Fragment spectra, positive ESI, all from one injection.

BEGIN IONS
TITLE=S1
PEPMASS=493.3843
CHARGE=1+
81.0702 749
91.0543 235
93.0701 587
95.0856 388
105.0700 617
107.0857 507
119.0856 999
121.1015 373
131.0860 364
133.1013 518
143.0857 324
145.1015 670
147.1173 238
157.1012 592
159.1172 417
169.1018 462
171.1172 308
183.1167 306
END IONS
By mass alone: 171.1172 C13H15+, 169.1018 C13H13+, 159.1172 C12H15+, 157.1012 C12H13+, 147.1173 C11H15+, 145.1015 C11H13+, 143.0857 C11H11+, 133.1013 C10H13+, 131.0860 C10H11+, 121.1015 C9H13+, 119.0856 C9H11+, 107.0857 C8H11+, 105.0700 C8H9+, 95.0856 C7H11+, 93.0701 C7H9+, 91.0543 C7H7+, 81.0702 C6H9+. Often a marker: 91.0543 (benzyl or tropylium); isomers are possible. Ranked ion formulas (unconfirmed): C37H49+ 0.41. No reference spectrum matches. It comes off at 683 s.

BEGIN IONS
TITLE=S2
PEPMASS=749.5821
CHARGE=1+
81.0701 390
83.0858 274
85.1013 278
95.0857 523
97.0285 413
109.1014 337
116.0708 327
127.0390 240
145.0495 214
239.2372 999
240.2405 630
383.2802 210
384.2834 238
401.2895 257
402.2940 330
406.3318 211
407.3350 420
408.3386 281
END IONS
Likely formula C40H78NO8P ([M+NH4]+, ion C40H82N2O8P+). Estimated probability 0.74. It comes off at 684 s.
Peak assignments: 406.3318 C25H44NO3+ | 239.2372 C16H31O+ | 145.0495 C6H9O4+ | 127.0390 C6H7O3+ | 116.0708 C5H10NO2+ | 109.1014 C8H13+ | 97.0285 C5H5O2+ | 95.0857 C7H11+ | 85.1013 C6H13+ | 83.0858 C6H11+ | 81.0701 C6H9+

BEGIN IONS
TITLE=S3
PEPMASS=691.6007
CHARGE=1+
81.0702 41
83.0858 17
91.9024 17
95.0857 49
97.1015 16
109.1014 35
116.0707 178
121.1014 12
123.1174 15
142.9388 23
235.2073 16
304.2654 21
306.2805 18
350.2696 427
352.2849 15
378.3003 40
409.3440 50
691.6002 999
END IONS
By mass alone: 116.0707 C5H10NO2+, 109.1014 C8H13+, 95.0857 C7H11+, 81.0702 C6H9+. Ranked ion formulas (unconfirmed): C42H79N2O5+ 0.12. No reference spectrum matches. It comes off at 694 s.

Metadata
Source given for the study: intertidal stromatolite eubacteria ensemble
MS platform: Q Exactive
Study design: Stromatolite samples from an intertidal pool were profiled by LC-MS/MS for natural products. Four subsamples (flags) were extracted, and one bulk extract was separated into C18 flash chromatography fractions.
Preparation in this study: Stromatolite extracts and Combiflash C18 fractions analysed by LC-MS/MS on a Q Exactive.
Setting: intertidal pool
Material: stromatolite
Flag: 3
Data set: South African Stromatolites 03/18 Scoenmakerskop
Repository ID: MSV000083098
